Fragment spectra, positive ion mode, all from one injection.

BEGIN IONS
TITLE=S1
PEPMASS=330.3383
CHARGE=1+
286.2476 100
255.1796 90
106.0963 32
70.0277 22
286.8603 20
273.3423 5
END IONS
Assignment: Ion formula probably C20H44NO2+. Some main peaks are unassigned, so the spectrum may be mixed. It comes off at 28.4 min.

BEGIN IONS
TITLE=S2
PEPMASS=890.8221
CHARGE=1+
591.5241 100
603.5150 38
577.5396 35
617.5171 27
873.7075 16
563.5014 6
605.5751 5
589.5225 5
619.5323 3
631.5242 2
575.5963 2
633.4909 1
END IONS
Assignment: Composition C56H108NO6+; not identified further. It comes off at 28.4 min.

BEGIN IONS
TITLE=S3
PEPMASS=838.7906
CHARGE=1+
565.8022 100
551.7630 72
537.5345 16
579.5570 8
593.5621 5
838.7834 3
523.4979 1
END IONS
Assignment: Ion formula probably C52H104NO6+. Some main peaks are unassigned, so the spectrum may be mixed. It comes off at 28.4 min.

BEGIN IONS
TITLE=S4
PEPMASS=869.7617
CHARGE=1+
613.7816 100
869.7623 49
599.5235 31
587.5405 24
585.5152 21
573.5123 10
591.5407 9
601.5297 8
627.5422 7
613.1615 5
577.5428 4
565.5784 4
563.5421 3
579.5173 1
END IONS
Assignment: Composition C54H102NaO6+; not identified further. This scan alone may not settle the call. Some main peaks are unassigned, so the spectrum may be mixed. It comes off at 28.5 min.

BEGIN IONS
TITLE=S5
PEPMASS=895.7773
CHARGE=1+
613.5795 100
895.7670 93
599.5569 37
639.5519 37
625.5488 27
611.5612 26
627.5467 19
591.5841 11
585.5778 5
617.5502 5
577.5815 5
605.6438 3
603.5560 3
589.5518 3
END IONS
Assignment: Composition C56H104NaO6+; not identified further. This scan alone may not settle the call. It comes off at 28.5 min.

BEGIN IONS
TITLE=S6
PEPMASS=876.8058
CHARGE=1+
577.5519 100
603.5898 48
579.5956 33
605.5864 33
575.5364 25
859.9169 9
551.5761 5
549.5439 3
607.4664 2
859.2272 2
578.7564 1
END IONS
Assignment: Composition C55H106NO6+; not identified further. This scan alone may not settle the call. It comes off at 28.5 min.

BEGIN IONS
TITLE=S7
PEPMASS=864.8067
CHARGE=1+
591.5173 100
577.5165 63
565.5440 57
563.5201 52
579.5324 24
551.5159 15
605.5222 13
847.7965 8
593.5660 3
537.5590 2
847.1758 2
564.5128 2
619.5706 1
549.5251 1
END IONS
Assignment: Ion formula probably C54H106NO6+. It comes off at 28.5 min.

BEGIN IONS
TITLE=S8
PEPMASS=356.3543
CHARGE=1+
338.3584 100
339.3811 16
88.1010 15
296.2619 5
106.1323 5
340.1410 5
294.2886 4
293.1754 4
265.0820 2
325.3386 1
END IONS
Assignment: Ion formula probably C22H46NO2+. Some main peaks are unassigned, so the spectrum may be mixed. It comes off at 28.5 min.

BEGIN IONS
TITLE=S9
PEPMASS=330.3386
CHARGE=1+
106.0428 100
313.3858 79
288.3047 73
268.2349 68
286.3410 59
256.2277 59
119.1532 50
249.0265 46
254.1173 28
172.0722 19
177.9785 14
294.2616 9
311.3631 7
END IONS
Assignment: Composition C20H44NO2+; not identified further. Some main peaks are unassigned, so the spectrum may be mixed. It comes off at 28.5 min.

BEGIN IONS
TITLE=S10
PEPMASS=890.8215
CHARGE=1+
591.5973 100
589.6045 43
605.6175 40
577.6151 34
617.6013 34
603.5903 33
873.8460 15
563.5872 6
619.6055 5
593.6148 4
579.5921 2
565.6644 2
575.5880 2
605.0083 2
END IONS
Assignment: Composition C56H108NO6+; not identified further. This scan alone may not settle the call. It comes off at 28.6 min.

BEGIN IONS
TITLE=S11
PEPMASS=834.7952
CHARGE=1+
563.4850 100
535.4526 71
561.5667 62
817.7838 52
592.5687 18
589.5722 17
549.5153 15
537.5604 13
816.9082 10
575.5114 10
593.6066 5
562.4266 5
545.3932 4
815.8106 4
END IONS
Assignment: Ion formula probably C53H104NO5+. It comes off at 28.6 min.

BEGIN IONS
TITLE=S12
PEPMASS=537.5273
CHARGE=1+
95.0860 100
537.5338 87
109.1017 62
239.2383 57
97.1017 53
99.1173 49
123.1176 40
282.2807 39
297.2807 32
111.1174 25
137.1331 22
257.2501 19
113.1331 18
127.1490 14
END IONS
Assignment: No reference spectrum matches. Ranked ion formulas (unconfirmed): C35H69O3+, score 0.77. If right, neutral C35H68O3, [M+H]+. Assuming C35H69O3+: assigned ions: 297.2807 C19H37O2+, 239.2383 C16H31O+, 137.1331 C10H17+, 127.1490 C9H19+, 123.1176 C9H15+, 113.1331 C8H17+, 111.1174 C8H15+, 109.1017 C8H13+, 99.1173 C7H15+, 97.1017 C7H13+, 95.0860 C7H11+. It comes off at 28.6 min.

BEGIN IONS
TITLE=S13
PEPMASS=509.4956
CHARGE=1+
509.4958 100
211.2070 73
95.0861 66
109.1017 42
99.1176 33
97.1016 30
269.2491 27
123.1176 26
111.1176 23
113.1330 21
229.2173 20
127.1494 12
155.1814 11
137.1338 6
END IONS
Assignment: Ion formula probably C33H65O3+. It comes off at 28.6 min.
Peak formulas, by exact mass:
  95.0861 C7H11+
  97.1016 C7H13+
  99.1176 C7H15+
  109.1017 C8H13+
  111.1176 C8H15+
  113.1330 C8H17+
  123.1176 C9H15+
  127.1494 C9H19+
  137.1338 C10H17+
  211.2070 C14H27O+
  229.2173 C14H29O2+
  269.2491 C17H33O2+
  509.4958 C33H65O3+ (precursor)

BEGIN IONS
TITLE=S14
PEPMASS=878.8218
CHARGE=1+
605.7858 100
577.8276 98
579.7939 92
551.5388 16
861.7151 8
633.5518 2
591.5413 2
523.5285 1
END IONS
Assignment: Ion formula probably C55H108NO6+. This scan alone may not settle the call. It comes off at 28.7 min.

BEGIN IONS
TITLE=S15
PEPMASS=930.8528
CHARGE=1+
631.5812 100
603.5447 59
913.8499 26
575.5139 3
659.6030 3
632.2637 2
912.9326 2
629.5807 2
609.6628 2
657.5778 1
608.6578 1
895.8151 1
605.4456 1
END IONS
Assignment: Ion formula probably C59H112NO6+. It comes off at 28.7 min.

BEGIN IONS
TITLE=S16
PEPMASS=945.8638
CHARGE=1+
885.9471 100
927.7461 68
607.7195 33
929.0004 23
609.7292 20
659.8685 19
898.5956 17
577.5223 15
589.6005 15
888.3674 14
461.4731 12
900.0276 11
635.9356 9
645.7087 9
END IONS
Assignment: Ion formula probably C59H113N2O6+. Another ion of the same compound would help confirm this. It comes off at 28.7 min.

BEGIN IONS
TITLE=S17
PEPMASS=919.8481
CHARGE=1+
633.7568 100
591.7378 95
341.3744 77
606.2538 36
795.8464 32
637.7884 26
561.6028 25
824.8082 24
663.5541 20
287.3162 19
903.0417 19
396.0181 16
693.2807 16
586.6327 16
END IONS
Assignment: Ion formula probably C57H111N2O6+. Another ion of the same compound would help confirm this. It comes off at 28.7 min.

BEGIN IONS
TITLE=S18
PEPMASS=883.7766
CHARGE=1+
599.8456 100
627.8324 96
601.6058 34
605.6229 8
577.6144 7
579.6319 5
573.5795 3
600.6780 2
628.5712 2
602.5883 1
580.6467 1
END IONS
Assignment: Composition C55H104NaO6+; not identified further. This scan alone may not settle the call. Some main peaks are unassigned, so the spectrum may be mixed. It comes off at 28.7 min.

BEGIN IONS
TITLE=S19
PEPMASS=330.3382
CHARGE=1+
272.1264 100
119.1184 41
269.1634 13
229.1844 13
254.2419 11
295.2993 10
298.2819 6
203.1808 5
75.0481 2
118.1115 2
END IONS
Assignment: Ion formula probably C20H44NO2+. Some main peaks are unassigned, so the spectrum may be mixed. It comes off at 28.7 min.

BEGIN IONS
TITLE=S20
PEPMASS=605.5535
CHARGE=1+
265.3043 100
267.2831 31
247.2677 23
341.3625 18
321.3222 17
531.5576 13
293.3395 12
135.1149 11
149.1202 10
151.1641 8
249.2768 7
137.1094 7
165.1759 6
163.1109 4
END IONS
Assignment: Ion formula probably C39H73O4+. Some main peaks are unassigned, so the spectrum may be mixed. It comes off at 28.7 min.

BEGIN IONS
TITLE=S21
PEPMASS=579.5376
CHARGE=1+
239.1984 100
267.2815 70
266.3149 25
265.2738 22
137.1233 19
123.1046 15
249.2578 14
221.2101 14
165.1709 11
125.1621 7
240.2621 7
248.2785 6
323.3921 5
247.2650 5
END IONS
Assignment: Composition C37H71O4+; not identified further. This scan alone may not settle the call. Some main peaks are unassigned, so the spectrum may be mixed. It comes off at 28.8 min.

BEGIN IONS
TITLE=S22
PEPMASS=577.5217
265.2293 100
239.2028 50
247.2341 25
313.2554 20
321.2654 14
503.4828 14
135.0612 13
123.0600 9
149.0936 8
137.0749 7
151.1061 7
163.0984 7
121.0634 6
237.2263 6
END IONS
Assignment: Composition C37H69O4+; not identified further. This scan alone may not settle the call. Some main peaks are unassigned, so the spectrum may be mixed. It comes off at 28.8 min.

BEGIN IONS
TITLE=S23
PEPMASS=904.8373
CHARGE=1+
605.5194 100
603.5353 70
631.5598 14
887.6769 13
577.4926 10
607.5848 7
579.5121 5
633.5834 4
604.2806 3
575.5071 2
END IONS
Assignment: Composition C57H110NO6+; not identified further. This scan alone may not settle the call. It comes off at 28.8 min.

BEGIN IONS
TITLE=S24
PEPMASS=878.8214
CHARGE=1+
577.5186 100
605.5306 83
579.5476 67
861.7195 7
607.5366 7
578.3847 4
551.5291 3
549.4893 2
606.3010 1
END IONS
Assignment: Composition C55H108NO6+; not identified further. It comes off at 28.8 min.

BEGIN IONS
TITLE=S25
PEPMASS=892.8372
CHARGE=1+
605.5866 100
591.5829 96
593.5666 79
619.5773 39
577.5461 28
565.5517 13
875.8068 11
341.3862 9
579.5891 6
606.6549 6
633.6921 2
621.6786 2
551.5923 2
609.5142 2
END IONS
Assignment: Composition C56H110NO6+; not identified further. This scan alone may not settle the call. It comes off at 28.8 min.

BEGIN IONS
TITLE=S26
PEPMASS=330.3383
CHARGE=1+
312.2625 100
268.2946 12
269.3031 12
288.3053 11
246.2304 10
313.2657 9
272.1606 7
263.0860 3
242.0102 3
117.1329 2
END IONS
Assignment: Ion formula probably C20H44NO2+. Some main peaks are unassigned, so the spectrum may be mixed. It comes off at 28.9 min.

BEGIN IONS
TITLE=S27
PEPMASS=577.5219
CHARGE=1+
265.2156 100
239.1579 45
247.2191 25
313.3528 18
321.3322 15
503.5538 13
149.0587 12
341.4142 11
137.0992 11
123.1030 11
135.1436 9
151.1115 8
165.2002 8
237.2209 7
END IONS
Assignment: Ion formula probably C37H69O4+. This scan alone may not settle the call. It comes off at 28.9 min.

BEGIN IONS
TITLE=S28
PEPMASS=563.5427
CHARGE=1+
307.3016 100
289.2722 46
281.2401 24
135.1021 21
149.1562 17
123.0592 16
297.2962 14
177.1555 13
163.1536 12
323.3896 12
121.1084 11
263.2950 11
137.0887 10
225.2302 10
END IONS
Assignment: Ion formula probably C37H71O3+. It comes off at 29.0 min.

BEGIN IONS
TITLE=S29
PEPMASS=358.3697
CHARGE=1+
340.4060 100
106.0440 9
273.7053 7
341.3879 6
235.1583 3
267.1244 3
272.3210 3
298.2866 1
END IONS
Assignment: Ion formula probably C22H48NO2+. This scan alone may not settle the call. It comes off at 29.0 min.

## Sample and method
Organism or sample type: Homo sapiens
Instrument: LTQ Orbitrap Velos
Study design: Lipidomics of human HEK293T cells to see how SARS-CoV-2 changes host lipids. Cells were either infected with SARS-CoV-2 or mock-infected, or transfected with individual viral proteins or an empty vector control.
Run details: treatment: viral protein S plasmid; time: 48 h; strain: HEK293T; material: cells
Data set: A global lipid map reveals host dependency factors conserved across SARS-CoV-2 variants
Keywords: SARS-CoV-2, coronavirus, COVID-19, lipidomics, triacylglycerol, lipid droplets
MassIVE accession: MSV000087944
